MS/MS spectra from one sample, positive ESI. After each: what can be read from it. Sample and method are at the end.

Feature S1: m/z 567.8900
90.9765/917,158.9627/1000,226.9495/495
Likely inorganic or metal-containing ion. tR 161 s.

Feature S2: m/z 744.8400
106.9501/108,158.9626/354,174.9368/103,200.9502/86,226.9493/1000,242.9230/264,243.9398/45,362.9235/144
Probably not a sample metabolite as such: salt cluster ion, C8H12O22SNa11+. tR 162 s.

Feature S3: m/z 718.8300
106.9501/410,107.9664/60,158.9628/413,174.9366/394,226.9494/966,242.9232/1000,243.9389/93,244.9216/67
Probably not a sample metabolite as such: salt cluster ion, C10H10O20Na10K+. tR 163 s.

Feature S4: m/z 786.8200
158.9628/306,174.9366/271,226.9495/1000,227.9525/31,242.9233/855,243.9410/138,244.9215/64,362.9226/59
Probably not a sample metabolite as such: salt cluster ion, C11H7O18F6Na9K+. tR 163 s.

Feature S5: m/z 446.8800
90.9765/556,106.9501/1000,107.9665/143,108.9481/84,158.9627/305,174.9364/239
Likely inorganic or metal-containing ion. tR 163 s.

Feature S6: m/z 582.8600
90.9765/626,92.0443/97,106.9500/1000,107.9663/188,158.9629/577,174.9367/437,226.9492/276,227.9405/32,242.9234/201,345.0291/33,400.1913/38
Likely inorganic or metal-containing ion. tR 163 s.

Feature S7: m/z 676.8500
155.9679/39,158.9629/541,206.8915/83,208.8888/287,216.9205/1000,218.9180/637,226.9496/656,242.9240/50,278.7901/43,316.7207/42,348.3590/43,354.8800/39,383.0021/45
Likely inorganic or metal-containing ion. tR 164 s.

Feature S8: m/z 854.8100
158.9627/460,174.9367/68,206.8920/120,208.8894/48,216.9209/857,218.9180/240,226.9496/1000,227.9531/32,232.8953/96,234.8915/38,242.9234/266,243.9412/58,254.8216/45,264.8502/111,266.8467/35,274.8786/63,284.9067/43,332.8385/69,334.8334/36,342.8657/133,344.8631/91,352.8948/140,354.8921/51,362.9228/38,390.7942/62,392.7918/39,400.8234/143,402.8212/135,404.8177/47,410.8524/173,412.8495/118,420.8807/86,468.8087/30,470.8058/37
Probably not a sample metabolite as such: salt cluster ion, C12H12O24Na12K+. A better scan would help confirm this. tR 164 s.

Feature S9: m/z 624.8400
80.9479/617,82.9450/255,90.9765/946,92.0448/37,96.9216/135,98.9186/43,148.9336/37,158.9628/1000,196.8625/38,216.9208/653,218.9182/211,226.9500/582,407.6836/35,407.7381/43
Likely inorganic or metal-containing ion. tR 165 s.

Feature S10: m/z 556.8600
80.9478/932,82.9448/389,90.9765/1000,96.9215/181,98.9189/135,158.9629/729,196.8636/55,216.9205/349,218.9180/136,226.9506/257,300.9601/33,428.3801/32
Likely inorganic or metal-containing ion. tR 165 s.

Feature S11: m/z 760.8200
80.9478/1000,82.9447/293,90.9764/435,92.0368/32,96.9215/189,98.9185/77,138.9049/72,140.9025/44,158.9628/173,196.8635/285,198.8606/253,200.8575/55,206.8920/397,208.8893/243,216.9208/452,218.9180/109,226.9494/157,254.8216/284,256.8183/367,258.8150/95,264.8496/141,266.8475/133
Probably not a sample metabolite as such: salt cluster ion, C10H10O20ClNa12+. A better scan would help confirm this. tR 165 s.

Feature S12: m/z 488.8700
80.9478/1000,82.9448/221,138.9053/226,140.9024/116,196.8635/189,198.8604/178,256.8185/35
Likely inorganic or metal-containing ion. tR 165 s.

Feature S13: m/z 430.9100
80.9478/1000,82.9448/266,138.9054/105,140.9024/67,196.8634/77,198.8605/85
Likely inorganic or metal-containing ion. tR 166 s.

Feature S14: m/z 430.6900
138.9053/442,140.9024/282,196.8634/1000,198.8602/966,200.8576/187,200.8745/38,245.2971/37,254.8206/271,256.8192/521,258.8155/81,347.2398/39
Likely inorganic or metal-containing ion. tR 167 s.

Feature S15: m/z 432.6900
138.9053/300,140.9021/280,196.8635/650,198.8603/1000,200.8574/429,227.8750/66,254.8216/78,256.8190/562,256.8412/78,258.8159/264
Likely inorganic or metal-containing ion. tR 167 s.

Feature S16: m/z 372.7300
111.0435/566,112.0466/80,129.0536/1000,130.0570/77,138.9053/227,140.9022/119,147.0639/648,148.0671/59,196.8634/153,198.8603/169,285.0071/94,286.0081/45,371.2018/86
Small ions: 129.0536 C6H9O3+, 111.0435 C6H7O2+. tR 167 s.

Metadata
Sample origin: Theonella swinhoei
Acquired on: Q Exactive
Strain: yellow chemotype
Project: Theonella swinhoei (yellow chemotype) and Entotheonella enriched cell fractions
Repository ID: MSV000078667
